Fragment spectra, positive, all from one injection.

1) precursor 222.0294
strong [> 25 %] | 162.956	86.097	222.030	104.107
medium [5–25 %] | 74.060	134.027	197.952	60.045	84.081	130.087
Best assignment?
Peaks explained: 162.956 C2H5KO4P+, 104.107 C5H14NO+, 86.097 C5H12N+. [M+K]+ of C5H14NO4P, probably Phosphocholine, C[N+](C)(C)CCOP(=O)([O-])O. tR 0.3 min.
Structure candidates for C5H14NO4P [M+K]+, most likely first: 87% Phosphocholine, C[N+](C)(C)CCOP(=O)([O-])O; 13% none of these

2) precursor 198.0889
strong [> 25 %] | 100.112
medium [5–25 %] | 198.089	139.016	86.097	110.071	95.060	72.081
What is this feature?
Fragments: 139.016 C3H8O4P+, 100.112 C6H14N+, 86.097 C5H12N+, 72.081 C4H10N+. Tentative composition C6H17NO4P+. tR 0.3 min.

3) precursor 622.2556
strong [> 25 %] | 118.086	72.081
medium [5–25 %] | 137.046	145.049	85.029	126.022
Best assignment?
By mass alone: 137.046 C5H5N4O+, 118.086 C5H12NO2+, 85.029 C4H5O2+, 72.081 C4H10N+. tR 0.3 min.

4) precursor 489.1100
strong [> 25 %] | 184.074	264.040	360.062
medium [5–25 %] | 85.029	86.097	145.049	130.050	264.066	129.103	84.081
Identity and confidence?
By mass alone: 130.050 C5H8NO3+, 129.103 C6H13N2O+, 86.097 C5H12N+, 85.029 C4H5O2+, 84.081 C5H10N+. tR 0.3 min.

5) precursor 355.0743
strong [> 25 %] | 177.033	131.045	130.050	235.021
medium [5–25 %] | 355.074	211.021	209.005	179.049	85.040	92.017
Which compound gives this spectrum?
Fragments: 177.033 C5H9N2O3S+, 131.045 C4H7N2O3+. [M+H]+ of C10H18N4O6S2; probably Cys-Gly disulfide, NC(CSSCC(N)C(=O)NCC(=O)O)C(=O)NCC(=O)O or a near isomer. Class: Carboxylic acids and derivatives. tR 0.4 min.
Structure candidates for C10H18N4O6S2 [M+H]+, most likely first: 74% Cys-Gly disulfide, NC(CSSCC(N)C(=O)NCC(=O)O)C(=O)NCC(=O)O; 26% none of these

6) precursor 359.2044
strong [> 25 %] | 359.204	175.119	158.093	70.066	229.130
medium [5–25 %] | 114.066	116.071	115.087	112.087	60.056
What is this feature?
Peaks explained: 229.130 C9H17N4O3+, 175.119 C6H15N4O2+, 158.093 C6H12N3O2+, 116.071 C5H10NO2+, 114.066 C4H8N3O+, 70.066 C4H8N+. C14H27N6O5+; most likely C14H26N6O5 as [M+H]+. No structure assigned. tR 0.4 min.

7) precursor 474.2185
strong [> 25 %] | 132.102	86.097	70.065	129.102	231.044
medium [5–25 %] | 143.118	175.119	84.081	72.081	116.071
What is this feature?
Tentative composition C19H32N5O9+. This ion alone may not settle the call. tR 0.4 min.

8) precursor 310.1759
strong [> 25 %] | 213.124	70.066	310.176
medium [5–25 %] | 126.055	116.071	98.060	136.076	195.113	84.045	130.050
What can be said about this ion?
Assigned ions: 213.124 C10H17N2O3+, 126.055 C6H8NO2+, 116.071 C5H10NO2+, 70.066 C4H8N+. Tentatively Pro-Pro-Pro, O=C(O)C1CCCN1C(=O)C1CCCN1C(=O)C1CCCN1 or a related isomer (C15H23N3O4, [M+H]+). Class: Polypeptides. tR 0.4 min.
Structure candidates for C15H23N3O4 [M+H]+, most likely first: 68% Pro-Pro-Pro, O=C(O)C1CCCN1C(=O)C1CCCN1C(=O)C1CCCN1; 32% none of these

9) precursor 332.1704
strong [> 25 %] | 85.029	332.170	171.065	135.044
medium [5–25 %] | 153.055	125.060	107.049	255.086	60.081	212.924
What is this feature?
Main product ions: 171.065 C8H11O4+, 85.029 C4H5O2+. A weak lead: CAR 8:2;O3, C15H25NO7, [M+H]+. tR 0.4 min.

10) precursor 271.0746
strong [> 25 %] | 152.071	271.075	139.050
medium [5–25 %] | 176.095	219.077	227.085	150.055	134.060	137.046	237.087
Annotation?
Fragment formulas: 219.077 C11H11N2O3+, 152.071 C8H10NO2+, 139.050 C6H7N2O2+. Tentative composition C11H15N2O4S+. tR 0.4 min.
Structure candidates for C11H14N2O4S [M+H]+, most likely first: 50% Cc1ncc(CO)c(C2NC(C(=O)O)CS2)c1O; 50% none of these

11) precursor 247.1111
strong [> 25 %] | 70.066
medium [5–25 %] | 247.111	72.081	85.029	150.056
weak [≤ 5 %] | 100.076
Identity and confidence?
Fragment formulas: 150.056 C8H8NO2+, 100.076 C5H10NO+, 85.029 C4H5O2+, 72.081 C4H10N+, 70.066 C4H8N+. [M+H]+ of C10H18N2O3S; probably Prolyl-Methionine, CSCCC(NC(=O)C1CCCN1)C(=O)O or a near isomer. Class: Carboxylic acids and derivatives. tR 0.4 min.
Structure candidates for C10H18N2O3S [M+H]+, most likely first: 72% Prolyl-Methionine, CSCCC(NC(=O)C1CCCN1)C(=O)O; 28% none of these

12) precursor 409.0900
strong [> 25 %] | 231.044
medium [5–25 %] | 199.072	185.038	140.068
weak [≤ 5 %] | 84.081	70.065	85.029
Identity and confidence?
Tentative composition C18H13N6O6+. May be an in-source fragment. tR 0.4 min.

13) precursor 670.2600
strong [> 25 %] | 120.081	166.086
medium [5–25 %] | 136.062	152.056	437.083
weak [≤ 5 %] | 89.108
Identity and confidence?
By mass alone: 136.062 C5H6N5+, 120.081 C8H10N+. tR 0.5 min.

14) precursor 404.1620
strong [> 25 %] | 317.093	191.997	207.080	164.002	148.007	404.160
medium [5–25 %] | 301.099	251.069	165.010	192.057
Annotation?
Tentative formulas, best first: C21H27NO5P+ 0.72. The first would be C21H26NO5P as [M+H]+. Assuming C21H27NO5P+: fragments: 317.093 C17H18O4P+, 301.099 C17H18O3P+, 207.080 C15H11O+. tR 0.5 min.

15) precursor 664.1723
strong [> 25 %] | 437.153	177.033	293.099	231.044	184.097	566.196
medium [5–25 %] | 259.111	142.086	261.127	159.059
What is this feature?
Neutral losses: H3PO4 to 566.196. By mass alone: 142.086 C7H12NO2+. tR 0.5 min.

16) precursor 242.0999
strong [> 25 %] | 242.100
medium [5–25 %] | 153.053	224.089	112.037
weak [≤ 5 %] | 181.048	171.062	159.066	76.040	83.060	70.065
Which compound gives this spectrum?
Assigned ions: 224.089 C9H15NNaO4+, 153.053 C6H10NaO3+. [M+Na]+ of C9H17NO5, probably pantothenic acid, CC(C)(CO)C(O)C(=O)NCCC(=O)O. tR 0.5 min.
Structure candidates for C9H17NO5 [M+Na]+, most likely first: 84% pantothenic acid, CC(C)(CO)C(O)C(=O)NCCC(=O)O; 16% none of these

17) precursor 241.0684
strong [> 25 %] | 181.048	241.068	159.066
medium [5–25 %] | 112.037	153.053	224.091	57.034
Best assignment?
Main product ions: 181.048 C7H10NaO4+, 159.066 C7H11O4+. [M+Na]+ of C9H14O6, probably triacetin, CC(=O)OCC(COC(C)=O)OC(C)=O. tR 0.6 min.
Structure candidates for C9H14O6 [M+Na]+, most likely first: 85% triacetin, CC(=O)OCC(COC(C)=O)OC(C)=O; 15% none of these

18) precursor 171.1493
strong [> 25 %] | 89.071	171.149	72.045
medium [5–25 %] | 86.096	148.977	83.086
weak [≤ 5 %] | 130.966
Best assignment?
C9H19N2O+; most likely C9H18N2O as [M+H]+. No structure assigned. tR 0.6 min.
Structure candidates for C9H18N2O [M+H]+, most likely first: 27% 3-Cyclohexyl-1,1-dimethylurea, CN(C)C(=O)NC1CCCCC1; 73% none of these

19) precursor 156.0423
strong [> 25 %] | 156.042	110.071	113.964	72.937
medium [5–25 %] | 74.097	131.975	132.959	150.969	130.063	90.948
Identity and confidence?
Likely inorganic or metal-containing ion. This scan alone may not settle the call. tR 0.6 min.

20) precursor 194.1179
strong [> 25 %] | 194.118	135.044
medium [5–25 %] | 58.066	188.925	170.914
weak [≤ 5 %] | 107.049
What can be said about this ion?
Peaks explained: 135.044 C8H7O2+, 107.049 C7H7O+, 58.066 C3H8N+. Tentatively (4-carboxyphenyl)methyl-trimethylazanium, C[N+](C)(C)Cc1ccc(C(=O)O)cc1 or a related isomer (C11H16NO2, [M]+). Class: Benzene and substituted derivatives. tR 0.6 min.
Structure candidates for C11H16NO2 [M]+, most likely first: 43% (4-carboxyphenyl)methyl-trimethylazanium, C[N+](C)(C)Cc1ccc(C(=O)O)cc1; 3% (3-carboxyphenyl)methyl-trimethylazanium, C[N+](C)(C)Cc1cccc(C(=O)O)c1; 54% none of these

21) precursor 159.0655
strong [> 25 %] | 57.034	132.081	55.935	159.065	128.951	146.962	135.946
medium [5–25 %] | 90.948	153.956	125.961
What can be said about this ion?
Tentative composition C7H11O4+. Much of the strong signal is not assigned to this ion. tR 0.8 min.

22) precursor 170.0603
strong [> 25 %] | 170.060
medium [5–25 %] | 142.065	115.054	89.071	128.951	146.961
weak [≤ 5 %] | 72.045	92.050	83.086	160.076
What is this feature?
Main product ions: 142.065 C10H8N+, 115.054 C9H7+. Tentatively Indoleacrylic acid, O=C(O)C=Cc1c[nH]c2ccccc12 (C11H9NO2, [M+H-H2O]+). tR 0.8 min.
Structure candidates for C11H9NO2 [M+H-H2O]+, most likely first: 61% Indoleacrylic acid, O=C(O)C=Cc1c[nH]c2ccccc12; 8% 3-amino-2-naphthoic acid, Nc1cc2ccccc2cc1C(=O)O; 31% none of these

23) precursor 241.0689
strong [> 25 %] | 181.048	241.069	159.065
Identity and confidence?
Fragment formulas: 181.048 C7H10NaO4+, 159.065 C7H11O4+. Tentatively triacetin, CC(=O)OCC(COC(C)=O)OC(C)=O (C9H14O6, [M+Na]+). Class: Glycerolipids. tR 1.1 min.
Structure candidates for C9H14O6 [M+Na]+, most likely first: 69% triacetin, CC(=O)OCC(COC(C)=O)OC(C)=O; 31% none of these

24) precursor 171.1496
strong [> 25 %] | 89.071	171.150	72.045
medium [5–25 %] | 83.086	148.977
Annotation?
Peaks explained: 89.071 C3H9N2O+, 72.045 C3H6NO+. C9H19N2O+; most likely C9H18N2O as [M+H]+. No structure assigned. tR 1.1 min.
Structure candidates for C9H18N2O [M+H]+, most likely first: 28% 3-Cyclohexyl-1,1-dimethylurea, CN(C)C(=O)NC1CCCCC1; 72% none of these

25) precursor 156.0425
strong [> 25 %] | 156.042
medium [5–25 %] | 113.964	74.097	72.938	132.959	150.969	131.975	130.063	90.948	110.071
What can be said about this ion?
Likely inorganic or metal-containing ion. This scan alone may not settle the call. tR 1.1 min.

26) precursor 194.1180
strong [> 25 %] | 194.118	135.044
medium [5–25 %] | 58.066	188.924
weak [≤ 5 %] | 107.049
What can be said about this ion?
Peaks explained: 135.044 C8H7O2+, 107.049 C7H7O+, 58.066 C3H8N+. Tentatively (4-carboxyphenyl)methyl-trimethylazanium, C[N+](C)(C)Cc1ccc(C(=O)O)cc1 (C11H16NO2, [M]+). tR 1.1 min.
Structure candidates for C11H16NO2 [M]+, most likely first: 58% (4-carboxyphenyl)methyl-trimethylazanium, C[N+](C)(C)Cc1ccc(C(=O)O)cc1; 6% (3-carboxyphenyl)methyl-trimethylazanium, C[N+](C)(C)Cc1cccc(C(=O)O)c1; 36% none of these

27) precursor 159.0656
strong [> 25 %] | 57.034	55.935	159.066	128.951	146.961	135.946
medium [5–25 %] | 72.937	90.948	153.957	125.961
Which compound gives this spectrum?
Tentative composition C7H11O4+. tR 1.4 min.

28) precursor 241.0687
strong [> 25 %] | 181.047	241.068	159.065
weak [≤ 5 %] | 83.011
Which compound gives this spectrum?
Assigned ions: 181.047 C7H10NaO4+, 159.065 C7H11O4+, 83.011 C2H4NaO2+. Tentatively triacetin, CC(=O)OCC(COC(C)=O)OC(C)=O (C9H14O6, [M+Na]+). Class: Glycerolipids. tR 1.6 min.
Structure candidates for C9H14O6 [M+Na]+, most likely first: 69% triacetin, CC(=O)OCC(COC(C)=O)OC(C)=O; 31% none of these

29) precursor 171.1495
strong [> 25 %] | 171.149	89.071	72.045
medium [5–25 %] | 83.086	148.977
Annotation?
Fragments: 89.071 C3H9N2O+, 83.086 C6H11+, 72.045 C3H6NO+. C9H19N2O+; most likely C9H18N2O as [M+H]+. No structure assigned. tR 1.6 min.
Structure candidates for C9H18N2O [M+H]+, most likely first: 28% 3-Cyclohexyl-1,1-dimethylurea, CN(C)C(=O)NC1CCCCC1; 72% none of these

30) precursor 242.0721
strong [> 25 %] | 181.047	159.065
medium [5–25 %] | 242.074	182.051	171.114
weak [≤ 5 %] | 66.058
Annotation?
[M+Na]+ of C9H14O6; probably triacetin, CC(=O)OCC(COC(C)=O)OC(C)=O or a near isomer. The selected precursor is its M+1 isotope peak. tR 1.6 min.

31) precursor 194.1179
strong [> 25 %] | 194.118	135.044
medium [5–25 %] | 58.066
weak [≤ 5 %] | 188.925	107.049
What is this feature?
Fragment formulas: 135.044 C8H7O2+, 58.066 C3H8N+. Tentatively (4-carboxyphenyl)methyl-trimethylazanium, C[N+](C)(C)Cc1ccc(C(=O)O)cc1 (C11H16NO2, [M]+). tR 1.6 min.
Structure candidates for C11H16NO2 [M]+, most likely first: 58% (4-carboxyphenyl)methyl-trimethylazanium, C[N+](C)(C)Cc1ccc(C(=O)O)cc1; 6% (3-carboxyphenyl)methyl-trimethylazanium, C[N+](C)(C)Cc1cccc(C(=O)O)c1; 36% none of these

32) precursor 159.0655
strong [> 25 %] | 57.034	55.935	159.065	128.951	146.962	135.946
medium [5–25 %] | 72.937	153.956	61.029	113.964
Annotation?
Assigned ions: 61.029 C2H5O2+, 57.034 C3H5O+. Tentative composition C7H11O4+. tR 1.9 min.

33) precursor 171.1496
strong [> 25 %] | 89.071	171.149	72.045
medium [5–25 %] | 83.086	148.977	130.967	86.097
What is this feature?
Main product ions: 89.071 C3H9N2O+, 86.097 C5H12N+, 83.086 C6H11+, 72.045 C3H6NO+. C9H19N2O+; most likely C9H18N2O as [M+H]+. No structure assigned. tR 2.1 min.
Structure candidates for C9H18N2O [M+H]+, most likely first: 28% 3-Cyclohexyl-1,1-dimethylurea, CN(C)C(=O)NC1CCCCC1; 72% none of these

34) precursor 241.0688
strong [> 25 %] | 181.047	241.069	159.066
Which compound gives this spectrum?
Fragments: 181.047 C7H10NaO4+, 159.066 C7H11O4+. Tentatively triacetin, CC(=O)OCC(COC(C)=O)OC(C)=O (C9H14O6, [M+Na]+). tR 2.1 min.
Structure candidates for C9H14O6 [M+Na]+, most likely first: 62% triacetin, CC(=O)OCC(COC(C)=O)OC(C)=O; 5% dimethyl 3-acetyloxypentanedioate, COC(=O)CC(CC(=O)OC)OC(C)=O; 33% none of these

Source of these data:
Species: Mus musculus
Instrument: Q Exactive
Sample metadata: material: liver; extract: methanol-water (1:1); method: reverse phase C18, positive ESI, Q Exactive
Project: ABX 3D Mouse Plates 1-16
